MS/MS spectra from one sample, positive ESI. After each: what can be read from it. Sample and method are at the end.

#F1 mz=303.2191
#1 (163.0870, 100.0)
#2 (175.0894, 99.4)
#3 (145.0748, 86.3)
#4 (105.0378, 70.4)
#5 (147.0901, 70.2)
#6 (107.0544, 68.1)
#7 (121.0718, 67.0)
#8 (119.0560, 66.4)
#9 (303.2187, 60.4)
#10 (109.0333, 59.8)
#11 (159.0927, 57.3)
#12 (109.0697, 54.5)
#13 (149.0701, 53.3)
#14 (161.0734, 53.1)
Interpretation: No confident match or formula. It comes off at 1 s.

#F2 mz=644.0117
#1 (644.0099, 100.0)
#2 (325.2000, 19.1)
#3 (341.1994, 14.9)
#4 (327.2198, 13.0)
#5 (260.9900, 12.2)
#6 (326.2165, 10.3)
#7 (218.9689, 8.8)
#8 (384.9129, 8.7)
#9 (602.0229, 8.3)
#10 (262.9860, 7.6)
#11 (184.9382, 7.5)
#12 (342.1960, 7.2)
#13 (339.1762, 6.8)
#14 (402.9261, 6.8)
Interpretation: Reads as inorganic or metal-containing ion. It comes off at 12 s.

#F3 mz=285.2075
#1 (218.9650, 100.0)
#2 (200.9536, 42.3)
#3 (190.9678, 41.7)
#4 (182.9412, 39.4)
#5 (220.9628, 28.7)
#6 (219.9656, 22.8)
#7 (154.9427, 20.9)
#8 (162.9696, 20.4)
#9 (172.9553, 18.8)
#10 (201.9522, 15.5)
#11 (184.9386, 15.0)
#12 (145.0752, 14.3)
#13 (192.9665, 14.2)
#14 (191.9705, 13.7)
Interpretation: Reads as inorganic or metal-containing ion. It comes off at 12 s.

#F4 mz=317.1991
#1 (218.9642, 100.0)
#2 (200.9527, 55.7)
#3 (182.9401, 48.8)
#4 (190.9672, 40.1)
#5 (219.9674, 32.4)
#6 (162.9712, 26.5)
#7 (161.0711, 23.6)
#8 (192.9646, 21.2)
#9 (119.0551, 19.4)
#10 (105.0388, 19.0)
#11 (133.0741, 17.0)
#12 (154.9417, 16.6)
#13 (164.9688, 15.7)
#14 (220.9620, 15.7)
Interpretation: Unassigned. It comes off at 13 s.

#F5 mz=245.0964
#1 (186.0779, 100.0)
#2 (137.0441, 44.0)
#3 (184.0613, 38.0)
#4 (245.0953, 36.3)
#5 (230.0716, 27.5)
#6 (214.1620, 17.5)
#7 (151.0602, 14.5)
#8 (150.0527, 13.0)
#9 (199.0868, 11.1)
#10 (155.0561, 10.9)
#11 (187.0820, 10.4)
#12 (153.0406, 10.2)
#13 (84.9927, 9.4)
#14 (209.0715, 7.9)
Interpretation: Not annotated. It comes off at 19 s.

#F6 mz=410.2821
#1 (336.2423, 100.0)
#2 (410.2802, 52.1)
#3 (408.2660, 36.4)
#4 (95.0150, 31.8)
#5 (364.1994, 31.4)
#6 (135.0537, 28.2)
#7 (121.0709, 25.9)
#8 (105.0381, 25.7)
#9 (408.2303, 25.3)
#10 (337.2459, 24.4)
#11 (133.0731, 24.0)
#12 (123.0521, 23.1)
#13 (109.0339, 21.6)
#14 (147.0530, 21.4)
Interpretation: Not annotated. It comes off at 22 s.

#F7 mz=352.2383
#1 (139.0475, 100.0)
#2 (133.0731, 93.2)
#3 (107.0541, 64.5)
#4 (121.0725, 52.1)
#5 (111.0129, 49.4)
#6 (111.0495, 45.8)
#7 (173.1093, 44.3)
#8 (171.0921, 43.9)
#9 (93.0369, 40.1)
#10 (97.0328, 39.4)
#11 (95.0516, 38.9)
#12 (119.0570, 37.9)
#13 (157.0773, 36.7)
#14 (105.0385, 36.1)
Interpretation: Unassigned. It comes off at 29 s.

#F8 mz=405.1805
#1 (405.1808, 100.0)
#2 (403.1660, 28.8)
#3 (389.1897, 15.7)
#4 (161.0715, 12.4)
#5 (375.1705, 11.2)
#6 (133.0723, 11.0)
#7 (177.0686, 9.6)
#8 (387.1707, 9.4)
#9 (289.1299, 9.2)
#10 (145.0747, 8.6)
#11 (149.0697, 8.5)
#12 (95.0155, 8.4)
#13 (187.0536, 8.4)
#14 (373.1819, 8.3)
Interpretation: Best ion formula, uncertain: C24H25N2O4+. This scan alone may not settle the call. It comes off at 34 s.

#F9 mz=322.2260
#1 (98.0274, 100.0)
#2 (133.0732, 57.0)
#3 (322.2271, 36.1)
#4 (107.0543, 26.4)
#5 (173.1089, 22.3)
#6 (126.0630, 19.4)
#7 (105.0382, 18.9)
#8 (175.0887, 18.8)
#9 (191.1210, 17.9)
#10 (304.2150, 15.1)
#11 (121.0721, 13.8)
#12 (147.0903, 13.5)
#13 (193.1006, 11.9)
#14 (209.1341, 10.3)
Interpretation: Precursor loses H2O to 304.2150. It comes off at 38 s.

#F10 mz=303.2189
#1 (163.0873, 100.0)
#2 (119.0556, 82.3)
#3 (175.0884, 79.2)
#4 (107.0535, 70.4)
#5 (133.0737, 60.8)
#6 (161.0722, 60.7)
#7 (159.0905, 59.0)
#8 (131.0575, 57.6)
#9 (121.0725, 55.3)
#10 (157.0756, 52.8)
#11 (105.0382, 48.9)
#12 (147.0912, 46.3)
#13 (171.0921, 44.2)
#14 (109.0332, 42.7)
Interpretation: No confident match or formula. It comes off at 40 s.

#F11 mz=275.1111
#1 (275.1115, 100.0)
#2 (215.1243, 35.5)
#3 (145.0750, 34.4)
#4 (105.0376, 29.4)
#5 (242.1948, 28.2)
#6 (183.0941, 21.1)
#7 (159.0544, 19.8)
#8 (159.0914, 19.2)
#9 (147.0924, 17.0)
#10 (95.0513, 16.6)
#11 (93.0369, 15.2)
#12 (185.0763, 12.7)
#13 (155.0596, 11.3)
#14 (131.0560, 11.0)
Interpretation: Unknown. It comes off at 42 s.

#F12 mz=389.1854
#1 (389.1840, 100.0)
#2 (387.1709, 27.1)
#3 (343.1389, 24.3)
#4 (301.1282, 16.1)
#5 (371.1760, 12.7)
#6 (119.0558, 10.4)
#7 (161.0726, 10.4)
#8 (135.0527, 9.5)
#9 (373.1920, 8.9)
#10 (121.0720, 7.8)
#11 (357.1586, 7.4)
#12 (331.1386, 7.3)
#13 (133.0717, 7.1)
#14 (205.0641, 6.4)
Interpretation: Precursor loses CH4O to 357.1586. It comes off at 48 s.

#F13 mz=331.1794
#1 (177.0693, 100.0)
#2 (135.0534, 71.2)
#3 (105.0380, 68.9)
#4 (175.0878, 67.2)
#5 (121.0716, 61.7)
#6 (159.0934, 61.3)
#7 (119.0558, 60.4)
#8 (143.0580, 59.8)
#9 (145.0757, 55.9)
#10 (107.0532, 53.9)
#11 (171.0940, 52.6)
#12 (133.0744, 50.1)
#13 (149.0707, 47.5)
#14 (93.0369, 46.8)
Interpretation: Fragments with one fitting formula: 145.0757 C9H9N2+. It comes off at 53 s.

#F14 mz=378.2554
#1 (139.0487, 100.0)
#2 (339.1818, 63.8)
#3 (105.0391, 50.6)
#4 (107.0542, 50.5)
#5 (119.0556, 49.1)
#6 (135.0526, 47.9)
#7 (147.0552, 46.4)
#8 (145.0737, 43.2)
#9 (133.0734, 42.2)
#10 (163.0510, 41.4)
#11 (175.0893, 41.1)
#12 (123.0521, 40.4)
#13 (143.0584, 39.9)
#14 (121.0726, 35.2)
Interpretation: No annotation. It comes off at 55 s.

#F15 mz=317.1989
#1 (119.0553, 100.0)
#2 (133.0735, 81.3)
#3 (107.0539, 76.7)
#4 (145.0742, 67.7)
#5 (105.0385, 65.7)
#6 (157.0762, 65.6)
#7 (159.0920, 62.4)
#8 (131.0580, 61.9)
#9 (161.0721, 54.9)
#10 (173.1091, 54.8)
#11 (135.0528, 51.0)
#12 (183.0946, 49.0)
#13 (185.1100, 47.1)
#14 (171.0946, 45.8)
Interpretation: No annotation. It comes off at 62 s.

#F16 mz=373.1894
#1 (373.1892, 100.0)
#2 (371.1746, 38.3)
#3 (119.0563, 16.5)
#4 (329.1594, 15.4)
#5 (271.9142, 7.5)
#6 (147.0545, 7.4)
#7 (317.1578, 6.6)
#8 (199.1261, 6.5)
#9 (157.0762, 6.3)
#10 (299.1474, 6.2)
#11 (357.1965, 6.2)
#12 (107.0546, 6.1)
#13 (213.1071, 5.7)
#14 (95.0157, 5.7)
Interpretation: Unassigned. It comes off at 65 s.

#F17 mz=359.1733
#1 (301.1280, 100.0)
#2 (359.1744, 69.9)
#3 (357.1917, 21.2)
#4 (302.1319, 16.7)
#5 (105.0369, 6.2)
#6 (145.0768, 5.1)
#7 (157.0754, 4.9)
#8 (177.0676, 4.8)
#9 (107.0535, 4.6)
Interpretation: Reads as metal adduct ion. It comes off at 68 s.

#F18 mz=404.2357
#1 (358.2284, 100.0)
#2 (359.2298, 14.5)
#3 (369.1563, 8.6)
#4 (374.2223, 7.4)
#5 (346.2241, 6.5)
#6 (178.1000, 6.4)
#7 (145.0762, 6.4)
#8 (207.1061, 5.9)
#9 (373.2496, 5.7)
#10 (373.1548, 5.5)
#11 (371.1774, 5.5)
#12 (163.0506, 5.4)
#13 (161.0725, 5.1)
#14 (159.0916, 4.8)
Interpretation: Precursor loses CH2O2 to 358.2284. Fragments with one fitting formula: 145.0762 C9H9N2+. It comes off at 71 s.

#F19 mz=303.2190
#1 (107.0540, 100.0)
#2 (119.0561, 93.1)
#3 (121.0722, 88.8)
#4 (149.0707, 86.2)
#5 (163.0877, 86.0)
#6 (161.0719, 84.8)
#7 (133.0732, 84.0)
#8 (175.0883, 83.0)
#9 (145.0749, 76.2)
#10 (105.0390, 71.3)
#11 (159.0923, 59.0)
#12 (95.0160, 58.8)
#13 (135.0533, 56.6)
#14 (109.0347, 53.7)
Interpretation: Not annotated. It comes off at 73 s.

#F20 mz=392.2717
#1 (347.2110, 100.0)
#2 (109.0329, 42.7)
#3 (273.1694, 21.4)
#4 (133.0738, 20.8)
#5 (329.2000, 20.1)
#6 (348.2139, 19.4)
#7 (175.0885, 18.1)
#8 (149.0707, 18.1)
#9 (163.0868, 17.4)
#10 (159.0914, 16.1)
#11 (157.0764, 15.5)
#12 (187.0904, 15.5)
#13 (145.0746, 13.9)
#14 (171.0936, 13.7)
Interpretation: No confident match or formula. It comes off at 77 s.

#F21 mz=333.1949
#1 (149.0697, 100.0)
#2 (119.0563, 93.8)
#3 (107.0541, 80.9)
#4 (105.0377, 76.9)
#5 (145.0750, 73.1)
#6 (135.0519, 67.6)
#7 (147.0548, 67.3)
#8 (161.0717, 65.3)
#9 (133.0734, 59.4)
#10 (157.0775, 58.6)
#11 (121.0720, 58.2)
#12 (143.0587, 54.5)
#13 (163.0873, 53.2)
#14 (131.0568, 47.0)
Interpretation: Unknown. It comes off at 84 s.

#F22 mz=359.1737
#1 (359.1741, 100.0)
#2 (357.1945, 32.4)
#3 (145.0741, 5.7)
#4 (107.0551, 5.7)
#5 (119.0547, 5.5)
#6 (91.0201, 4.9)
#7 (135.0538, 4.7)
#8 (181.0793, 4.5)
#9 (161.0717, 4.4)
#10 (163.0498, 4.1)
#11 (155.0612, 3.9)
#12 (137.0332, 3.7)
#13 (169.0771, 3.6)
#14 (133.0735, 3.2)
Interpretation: Not annotated. It comes off at 91 s.

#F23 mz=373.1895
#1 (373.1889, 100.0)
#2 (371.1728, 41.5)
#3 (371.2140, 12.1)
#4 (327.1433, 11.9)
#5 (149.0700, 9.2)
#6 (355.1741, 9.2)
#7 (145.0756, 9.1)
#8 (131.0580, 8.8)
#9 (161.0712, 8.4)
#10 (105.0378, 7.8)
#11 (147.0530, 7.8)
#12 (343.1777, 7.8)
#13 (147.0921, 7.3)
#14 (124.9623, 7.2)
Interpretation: Precursor loses CH2O to 343.1777. Fragments with one fitting formula: 145.0756 C9H9N2+. It comes off at 93 s.

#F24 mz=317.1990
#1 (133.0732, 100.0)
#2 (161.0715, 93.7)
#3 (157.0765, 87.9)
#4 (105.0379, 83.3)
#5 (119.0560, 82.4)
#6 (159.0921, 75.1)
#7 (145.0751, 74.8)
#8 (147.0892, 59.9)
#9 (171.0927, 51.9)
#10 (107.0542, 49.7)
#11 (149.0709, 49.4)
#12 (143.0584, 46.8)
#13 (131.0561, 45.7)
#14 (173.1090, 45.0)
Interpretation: Unassigned. It comes off at 96 s.

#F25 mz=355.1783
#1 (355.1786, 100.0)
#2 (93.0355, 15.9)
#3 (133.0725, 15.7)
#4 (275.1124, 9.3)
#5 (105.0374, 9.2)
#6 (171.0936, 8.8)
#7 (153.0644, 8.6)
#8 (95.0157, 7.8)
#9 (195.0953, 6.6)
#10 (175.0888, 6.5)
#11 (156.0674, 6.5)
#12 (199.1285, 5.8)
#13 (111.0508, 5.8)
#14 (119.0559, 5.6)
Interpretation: No annotation. It comes off at 105 s.

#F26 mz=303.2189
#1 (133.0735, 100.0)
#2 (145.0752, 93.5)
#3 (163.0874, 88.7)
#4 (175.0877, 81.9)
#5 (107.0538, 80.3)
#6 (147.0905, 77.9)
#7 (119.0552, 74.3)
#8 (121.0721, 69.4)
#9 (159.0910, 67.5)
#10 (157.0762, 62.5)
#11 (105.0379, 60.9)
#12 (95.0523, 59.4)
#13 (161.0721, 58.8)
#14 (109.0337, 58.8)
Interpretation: No confident match or formula. It comes off at 112 s.

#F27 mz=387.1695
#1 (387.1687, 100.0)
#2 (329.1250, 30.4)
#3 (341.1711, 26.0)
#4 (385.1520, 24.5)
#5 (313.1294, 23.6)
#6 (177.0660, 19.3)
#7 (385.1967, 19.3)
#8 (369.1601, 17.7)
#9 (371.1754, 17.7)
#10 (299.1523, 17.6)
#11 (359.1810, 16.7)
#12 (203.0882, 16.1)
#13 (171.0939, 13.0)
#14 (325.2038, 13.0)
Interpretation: Best ion formula, uncertain: C24H23N2O3+. This scan alone may not settle the call. It comes off at 112 s.

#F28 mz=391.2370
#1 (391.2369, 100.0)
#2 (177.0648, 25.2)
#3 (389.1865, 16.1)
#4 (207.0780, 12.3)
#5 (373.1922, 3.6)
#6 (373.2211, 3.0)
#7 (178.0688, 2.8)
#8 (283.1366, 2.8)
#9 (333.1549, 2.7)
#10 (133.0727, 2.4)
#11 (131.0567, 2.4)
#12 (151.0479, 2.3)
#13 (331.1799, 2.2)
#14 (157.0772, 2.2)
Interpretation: Unassigned. It comes off at 114 s.

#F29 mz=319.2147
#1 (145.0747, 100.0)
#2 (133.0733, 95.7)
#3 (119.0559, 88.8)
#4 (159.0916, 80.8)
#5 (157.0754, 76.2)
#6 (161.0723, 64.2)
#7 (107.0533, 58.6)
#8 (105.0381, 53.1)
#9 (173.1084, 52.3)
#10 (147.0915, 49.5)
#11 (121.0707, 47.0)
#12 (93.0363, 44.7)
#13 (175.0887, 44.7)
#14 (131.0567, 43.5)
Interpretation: No confident match or formula. It comes off at 117 s.

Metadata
Sample origin: Sarcophyton glaucum
MS platform: maXis
Study design: Soft coral Sarcophyton colonies were collected at many reef sites and extracted for untargeted LC-MS/MS metabolomics. The design allows comparison of chemistry between two species and between genetic clades of S. glaucum.
Latitude and longitude as deposited: 7.21 N, 134.38 E
Extract: dichloromethane-methanol (1:1)
Method: C18 reverse phase, ESI positive, maXis
Material: soft coral tissue, dried
Genotype: clade D
Study: Sarcophyton coral samples from Palau
Tags: coral
MassIVE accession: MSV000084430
